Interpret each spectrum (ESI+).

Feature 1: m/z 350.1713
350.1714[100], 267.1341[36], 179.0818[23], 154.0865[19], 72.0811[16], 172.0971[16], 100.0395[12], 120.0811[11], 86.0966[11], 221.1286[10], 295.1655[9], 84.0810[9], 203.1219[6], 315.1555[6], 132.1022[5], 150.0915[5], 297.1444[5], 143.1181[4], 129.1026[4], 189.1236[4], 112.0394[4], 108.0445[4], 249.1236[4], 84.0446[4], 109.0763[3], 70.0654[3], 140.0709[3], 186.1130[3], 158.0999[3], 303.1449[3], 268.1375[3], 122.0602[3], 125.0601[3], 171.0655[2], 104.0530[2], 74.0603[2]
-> Mass differences fit C5H7NO3 to 221.1286. Formula candidates: C17H24N3O5+, score 0.76. The first would be C17H23N3O5 as [M+H]+. If C17H24N3O5+: peaks explained: 297.1444 C14H21N2O5+, 295.1655 C15H23N2O4+, 267.1341 C13H19N2O4+, 249.1236 C13H17N2O3+, 221.1286 C12H17N2O2+, 189.1236 C8H17N2O3+, 186.1130 C9H16NO3+, 179.0818 C9H11N2O2+, 172.0971 C8H14NO3+, 171.0655 C8H11O4+, 154.0865 C8H12NO2+, 150.0915 C9H12NO+, 143.1181 C7H15N2O+, 140.0709 C7H10NO2+, 132.1022 C6H14NO2+, 129.1026 C6H13N2O+, 125.0601 C7H9O2+, 122.0602 C7H8NO+, 120.0811 C8H10N+, 112.0394 C5H6NO2+, 109.0763 C6H9N2+, 108.0445 C6H6NO+, 100.0395 C4H6NO2+, 86.0966 C5H12N+, 84.0810 C5H10N+, 84.0446 C4H6NO+, 74.0603 C3H8NO+, 72.0811 C4H10N+, 70.0654 C4H8N+. RT = 0.6 min

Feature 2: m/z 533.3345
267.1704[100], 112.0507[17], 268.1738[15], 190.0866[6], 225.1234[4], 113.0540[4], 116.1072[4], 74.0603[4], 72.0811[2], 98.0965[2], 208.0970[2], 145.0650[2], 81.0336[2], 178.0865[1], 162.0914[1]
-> The ion at 267.1704 would be the monomer if this is a proton-bound dimer. Fragments with one fitting formula: 112.0507 C4H6N3O+. Formula candidates: C28H45N4O6+, score 0.11. RT = 0.7 min

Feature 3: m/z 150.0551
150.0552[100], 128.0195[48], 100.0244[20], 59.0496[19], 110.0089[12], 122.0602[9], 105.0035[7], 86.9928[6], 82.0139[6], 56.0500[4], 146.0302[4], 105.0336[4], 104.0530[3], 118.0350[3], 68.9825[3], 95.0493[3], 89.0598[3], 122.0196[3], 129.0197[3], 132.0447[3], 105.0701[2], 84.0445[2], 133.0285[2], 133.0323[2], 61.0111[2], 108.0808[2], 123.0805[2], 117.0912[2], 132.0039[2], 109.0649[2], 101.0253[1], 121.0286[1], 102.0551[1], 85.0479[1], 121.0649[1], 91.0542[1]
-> Tentative composition C8H8NO2+. The call may need more than this one scan. RT = 0.7 min

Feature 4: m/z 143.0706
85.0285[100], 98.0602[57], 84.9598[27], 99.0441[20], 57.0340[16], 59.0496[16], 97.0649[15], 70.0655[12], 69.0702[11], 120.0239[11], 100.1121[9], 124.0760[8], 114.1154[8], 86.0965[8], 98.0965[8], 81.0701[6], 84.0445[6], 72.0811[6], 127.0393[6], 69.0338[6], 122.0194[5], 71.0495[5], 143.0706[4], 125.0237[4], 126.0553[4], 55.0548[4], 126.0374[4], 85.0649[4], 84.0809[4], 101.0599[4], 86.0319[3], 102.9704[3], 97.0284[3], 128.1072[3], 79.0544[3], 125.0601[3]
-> Mass differences fit CH2O2 to 97.0649, C2H2O3 to 69.0702. Fragments with one fitting formula: 127.0393 C6H7O3+, 99.0441 C5H7O2+, 98.0602 C5H8NO+, 97.0649 C6H9O+, 85.0285 C4H5O2+, 84.0445 C4H6NO+, 81.0701 C6H9+, 71.0495 C4H7O+, 70.0655 C4H8N+, 69.0702 C5H9+, 69.0338 C4H5O+, 59.0496 C3H7O+, 57.0340 C3H5O+. RT = 0.5 min

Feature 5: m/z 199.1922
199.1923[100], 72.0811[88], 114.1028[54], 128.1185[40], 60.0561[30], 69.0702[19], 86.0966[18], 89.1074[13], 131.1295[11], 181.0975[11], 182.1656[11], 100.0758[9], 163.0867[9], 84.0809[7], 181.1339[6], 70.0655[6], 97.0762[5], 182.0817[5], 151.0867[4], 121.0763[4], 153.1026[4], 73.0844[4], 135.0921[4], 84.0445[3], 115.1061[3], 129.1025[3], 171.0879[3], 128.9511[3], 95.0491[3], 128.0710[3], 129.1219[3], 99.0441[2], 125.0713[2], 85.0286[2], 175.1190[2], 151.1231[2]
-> Tentatively 1-(4-aminobutyl)-2-(3-methylbut-2-enyl)guanidine, CC(C)=CCNC(=N)NCCCCN (C10H22N4, [M+H]+). Class: Organonitrogen compounds. RT = 0.5 min.
Peaks:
  69.0702 = C5H9+
  70.0655 = C4H8N+
  72.0811 = C4H10N+
  84.0809 = C5H10N+
  86.0966 = C5H12N+
  89.1074 = C4H13N2+
  97.0762 = C5H9N2+
  114.1028 = C5H12N3+ (loss of C5H11N)
  128.1185 = C6H14N3+ (loss of C4H9N)
  131.1295 = C5H15N4+ (loss of C5H8)
  182.1656 = C10H20N3+ (loss of NH3)
  199.1923 = precursor
Candidates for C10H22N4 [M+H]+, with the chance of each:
  52% 1-(4-aminobutyl)-2-(3-methylbut-2-enyl)guanidine, CC(C)=CCNC(=N)NCCCCN
  4% C=CC(C)(C)NC(=N)NCCCCN (in silico)
  44% something else

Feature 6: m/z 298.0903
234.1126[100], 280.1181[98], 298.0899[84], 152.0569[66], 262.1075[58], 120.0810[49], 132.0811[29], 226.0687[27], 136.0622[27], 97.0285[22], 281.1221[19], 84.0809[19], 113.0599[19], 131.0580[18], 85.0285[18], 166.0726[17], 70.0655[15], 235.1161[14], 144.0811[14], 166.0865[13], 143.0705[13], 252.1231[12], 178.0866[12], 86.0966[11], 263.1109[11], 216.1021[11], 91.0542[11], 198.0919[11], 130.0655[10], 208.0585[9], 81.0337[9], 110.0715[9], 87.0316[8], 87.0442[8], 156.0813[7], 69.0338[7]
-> Fragments with one fitting formula: 166.0726 C6H8N5O+, 156.0813 C11H10N+, 144.0811 C10H10N+, 143.0705 C7H11O3+, 136.0622 C5H6N5+, 132.0811 C9H10N+, 130.0655 C9H8N+, 120.0810 C8H10N+, 113.0599 C6H9O2+, 110.0715 C5H8N3+, 97.0285 C5H5O2+, 91.0542 C7H7+, 87.0442 C4H7O2+, 86.0966 C5H12N+, 85.0285 C4H5O2+, 84.0809 C5H10N+, 81.0337 C5H5O+, 70.0655 C4H8N+, 69.0338 C4H5O+. Possible markers: 136.0622 (protonated adenine), 120.0810 (phenylalanine immonium), 84.0809 (lysine or pipecolate immonium). RT = 0.5 min

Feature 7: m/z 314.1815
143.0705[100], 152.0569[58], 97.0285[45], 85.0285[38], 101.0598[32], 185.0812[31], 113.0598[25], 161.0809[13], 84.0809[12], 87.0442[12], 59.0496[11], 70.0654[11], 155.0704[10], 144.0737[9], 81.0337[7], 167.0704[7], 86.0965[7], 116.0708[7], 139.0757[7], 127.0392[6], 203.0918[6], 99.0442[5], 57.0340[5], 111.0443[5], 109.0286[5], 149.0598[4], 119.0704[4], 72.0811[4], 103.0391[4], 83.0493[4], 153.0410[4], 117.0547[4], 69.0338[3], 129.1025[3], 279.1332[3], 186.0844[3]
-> C12H28NO8+; most likely C12H24O8 as [M+NH4]+. No structure assigned. RT = 0.4 min.
Peaks:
  57.0340 = C3H5O+
  59.0496 = C3H7O+
  81.0337 = C5H5O+
  83.0493 = C5H7O+
  85.0285 = C4H5O2+
  87.0442 = C4H7O2+
  97.0285 = C5H5O2+
  99.0442 = C5H7O2+
  101.0598 = C5H9O2+
  103.0391 = C4H7O3+
  109.0286 = C6H5O2+
  111.0443 = C6H7O2+
  113.0598 = C6H9O2+
  119.0704 = C5H11O3+
  127.0392 = C6H7O3+
  139.0757 = C8H11O2+
  143.0705 = C7H11O3+
  149.0598 = C9H9O2+
  155.0704 = C8H11O3+
  161.0809 = C7H13O4+
  167.0704 = C9H11O3+
  185.0812 = C9H13O4+
  203.0918 = C9H15O5+

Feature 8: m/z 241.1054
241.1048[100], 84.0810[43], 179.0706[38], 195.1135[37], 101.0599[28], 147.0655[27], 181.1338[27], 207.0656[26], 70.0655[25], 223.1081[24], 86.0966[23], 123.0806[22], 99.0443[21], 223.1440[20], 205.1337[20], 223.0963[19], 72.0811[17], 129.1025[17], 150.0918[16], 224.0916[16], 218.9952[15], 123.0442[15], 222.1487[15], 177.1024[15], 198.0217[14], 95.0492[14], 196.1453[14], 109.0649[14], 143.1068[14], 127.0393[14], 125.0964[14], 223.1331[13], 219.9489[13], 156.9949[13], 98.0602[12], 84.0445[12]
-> Fragments with one fitting formula: 150.0918 C9H12NO+, 147.0655 C6H11O4+, 143.1068 C8H15O2+, 129.1025 C6H13N2O+, 127.0393 C6H7O3+, 125.0964 C8H13O+, 123.0806 C8H11O+, 123.0442 C7H7O2+, 109.0649 C7H9O+, 101.0599 C5H9O2+, 99.0443 C5H7O2+, 98.0602 C5H8NO+, 95.0492 C6H7O+, 86.0966 C5H12N+, 84.0810 C5H10N+, 84.0445 C4H6NO+, 72.0811 C4H10N+, 70.0655 C4H8N+. Possible markers: 86.0966 (leucine or isoleucine immonium), 84.0810 (lysine or pipecolate immonium), 84.0445 (glutamate or glutamine fragment). RT = 0.9 min

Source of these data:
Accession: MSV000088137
